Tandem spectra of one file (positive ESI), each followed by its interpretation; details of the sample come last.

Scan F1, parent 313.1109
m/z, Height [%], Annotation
45.0458, 12, 
69.0703, 6, C5H9+
91.0547, 9, C7H7+
95.0690, 9, 
154.0842, 10, C6H13NNaO2+ loss of C4H5N3O4
155.0606, 8, C10H7N2+ loss of H11N2NaO6
255.1086, 14, C10H15N4O4+ loss of H3NaO2
256.0652, 7, 
256.0875, 8, 
313.1112, 100, C10H18N4NaO6+ (precursor)
Annotation?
[M+Na]+ of C10H18N4O6; a weak lead is Argininosuccinic acid, N=C(NCCCC(N)C(=O)O)NC(CC(=O)O)C(=O)O or something close to it. This scan alone may not settle the call. (p = 0.52). It comes off at 58.4 min.
Possible structures for C10H18N4O6 [M+Na]+ (probability): Argininosuccinic acid, N=C(NCCCC(N)C(=O)O)NC(CC(=O)O)C(=O)O, p=0.28; NC(=O)CN(CCN(CC(N)=O)CC(=O)O)CC(=O)O, p=0.04; NC(N)=NCCCC(NC(CC(=O)O)C(=O)O)C(=O)O, p=0.03; something else, p=0.65

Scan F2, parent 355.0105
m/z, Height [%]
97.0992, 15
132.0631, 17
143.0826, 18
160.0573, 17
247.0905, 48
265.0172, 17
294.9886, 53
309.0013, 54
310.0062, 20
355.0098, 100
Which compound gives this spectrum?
Losses from the precursor: C2H4O2 to 294.9886. It comes off at 58.1 min.

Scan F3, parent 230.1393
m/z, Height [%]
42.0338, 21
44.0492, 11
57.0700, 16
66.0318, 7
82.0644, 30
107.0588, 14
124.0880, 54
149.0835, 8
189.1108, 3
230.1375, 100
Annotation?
Ion formula probably C12H16N5+. This scan alone may not settle the call. It comes off at 58.1 min.

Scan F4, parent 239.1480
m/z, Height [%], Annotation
45.0339, 100, C2H5O+ loss of C8H18O5
46.0384, 12, 
57.0693, 4, C4H9+ loss of C6H14O6
89.0596, 21, C4H9O2+ loss of C6H14O4
95.0823, 4, 
99.0558, 13, 
133.0979, 12, 
155.1176, 6, 
167.1275, 5, 
185.1274, 3, 
What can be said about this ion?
Likely pentaethylene glycol, OCCOCCOCCOCCOCCO (C10H22O6, [M+H]+). This scan alone may not settle the call. (p = 0.71). It comes off at 58.5 min.
Possible structures for C10H22O6 [M+H]+ (probability): pentaethylene glycol, OCCOCCOCCOCCOCCO, p=0.71; something else, p=0.29

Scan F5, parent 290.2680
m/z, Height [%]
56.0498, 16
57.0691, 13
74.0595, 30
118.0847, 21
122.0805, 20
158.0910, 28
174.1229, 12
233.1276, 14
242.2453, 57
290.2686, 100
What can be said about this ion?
Ion C16H36NO3+, likely [M+H]+ of C16H35NO3; structure open. It comes off at 58.3 min.

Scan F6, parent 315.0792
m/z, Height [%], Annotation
72.0815, 6, C4H10N+
109.1013, 3, C8H13+
154.0074, 5, 
163.0688, 2, 
182.0426, 13, C6H9NNaO4+ loss of C4H7NO4
195.0663, 3, 
224.9909, 2, 
225.0860, 4, 
257.0722, 14, C8H14N2NaO6+ loss of C2H2O2
315.0800, 100, C10H16N2NaO8+ (precursor)
What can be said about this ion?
Likely EDTA, O=C(O)CN(CCN(CC(=O)O)CC(=O)O)CC(=O)O (C10H16N2O8, [M+Na]+). Likely class: Carboxylic acids and derivatives. (p = 0.71). It comes off at 58.1 min.
Possible structures for C10H16N2O8 [M+Na]+ (probability): EDTA, O=C(O)CN(CCN(CC(=O)O)CC(=O)O)CC(=O)O, p=0.71; something else, p=0.29

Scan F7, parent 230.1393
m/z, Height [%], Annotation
42.0350, 22, 
57.0706, 7, C4H9+ loss of C8H7N5
58.0642, 7, C3H8N+ loss of C9H8N4
62.0578, 8, 
66.0345, 15, C4H4N+ loss of C8H12N4
82.0650, 11, C5H8N+ loss of C7H8N4
100.9551, 4, 
109.1011, 11, C8H13+ loss of C4H3N5
124.0863, 29, C6H10N3+ loss of C6H6N2
230.1383, 100, C12H16N5+ (precursor)
What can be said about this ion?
The ion is C12H16N5+. Likely class: Diazines. This scan alone may not settle the call. (p = 0.92). It comes off at 58.7 min.

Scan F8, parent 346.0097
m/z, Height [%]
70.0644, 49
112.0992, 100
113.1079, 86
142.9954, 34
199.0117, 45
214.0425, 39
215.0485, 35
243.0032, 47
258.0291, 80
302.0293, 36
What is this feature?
Small ions: 113.1079 C6H13N2+, 70.0644 C4H8N+. Commonly read as 70.0644 (proline immonium), though other structures fit. It comes off at 58.2 min.

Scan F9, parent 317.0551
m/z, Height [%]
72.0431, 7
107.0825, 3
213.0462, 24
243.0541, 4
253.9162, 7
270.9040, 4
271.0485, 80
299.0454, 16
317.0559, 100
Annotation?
Tentative formulas, best first: C10H13N4O6S+, score 0.28. Losses from the precursor: H2O to 299.0454, CH2O2 to 271.0485. Small ions: 72.0431 C3H6NO+. It comes off at 58.2 min.

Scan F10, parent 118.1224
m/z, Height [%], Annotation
44.0499, 35, C2H6N+ loss of C4H10O
45.0343, 19, C2H5O+ loss of C4H11N
46.0653, 5, C2H8N+ loss of C4H8O
58.0654, 71, C3H8N+ loss of C3H8O
59.0733, 100, 
72.0813, 23, C4H10N+ loss of C2H6O
74.0961, 6, C4H12N+ loss of C2H4O
100.1113, 9, C6H14N+ loss of H2O
118.1231, 11, C6H16NO+ (precursor)
Best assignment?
Likely N,N-Diethylethanolamine, CCN(CC)CCO (C6H15NO, [M+H]+). (p = 0.80). It comes off at 58.5 min.
Possible structures for C6H15NO [M+H]+ (probability): N,N-Diethylethanolamine, CCN(CC)CCO, p=0.80; something else, p=0.20

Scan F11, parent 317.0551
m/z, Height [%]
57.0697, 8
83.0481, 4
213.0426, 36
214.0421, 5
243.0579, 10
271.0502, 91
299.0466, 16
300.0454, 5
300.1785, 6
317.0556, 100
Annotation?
Tentative formulas, best first: C13H14N2NaO4S+, score 0.10. Losses from the precursor: CH2O2 to 271.0502. Small ions: 57.0697 C4H9+. It comes off at 58.7 min.

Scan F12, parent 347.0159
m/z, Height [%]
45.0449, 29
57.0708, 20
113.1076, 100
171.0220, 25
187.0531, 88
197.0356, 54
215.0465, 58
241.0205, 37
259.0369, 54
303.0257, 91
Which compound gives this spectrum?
Losses from the precursor: CO2 to 303.0257. Small ions: 113.1076 C6H13N2+, 57.0708 C4H9+. It comes off at 58.6 min.

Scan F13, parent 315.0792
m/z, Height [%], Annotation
98.0194, 8, 
137.0357, 4, 
152.0412, 5, 
154.0091, 5, 
182.0420, 47, C6H9NNaO4+ loss of C4H7NO4
187.1117, 8, 
230.0631, 5, C7H13NNaO6+ loss of C3H3NO2
255.8656, 5, 
257.0728, 5, C8H14N2NaO6+ loss of C2H2O2
315.0808, 100, C10H16N2NaO8+ (precursor)
Identity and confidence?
Likely EDTA, O=C(O)CN(CCN(CC(=O)O)CC(=O)O)CC(=O)O (C10H16N2O8, [M+Na]+). (p = 0.87). It comes off at 58.6 min.
Possible structures for C10H16N2O8 [M+Na]+ (probability): EDTA, O=C(O)CN(CCN(CC(=O)O)CC(=O)O)CC(=O)O, p=0.87; O=C(O)CNC(CCN(CC(=O)O)CC(=O)O)C(=O)O, p=0.04; something else, p=0.09

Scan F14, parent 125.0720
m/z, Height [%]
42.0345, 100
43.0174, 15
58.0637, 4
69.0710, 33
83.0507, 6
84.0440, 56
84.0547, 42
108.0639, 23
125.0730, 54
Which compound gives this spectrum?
Small ions: 84.0440 C4H6NO+, 43.0174 C2H3O+, 42.0345 C2H4N+. Commonly read as 84.0440 (glutamate or glutamine fragment), though other structures fit. It comes off at 58.5 min.

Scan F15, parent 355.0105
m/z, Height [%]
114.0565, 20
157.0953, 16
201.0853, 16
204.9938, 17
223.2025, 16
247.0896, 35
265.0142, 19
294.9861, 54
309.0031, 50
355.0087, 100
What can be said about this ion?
Unknown. It comes off at 58.7 min.

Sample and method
Organism or sample type: Homo sapiens
Acquired on: 6545 Q-TOF LC/MS
Sample metadata: dose: 5 uL injection
Dataset: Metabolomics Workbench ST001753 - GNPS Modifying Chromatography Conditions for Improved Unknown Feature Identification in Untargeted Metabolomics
Tags: GNPS
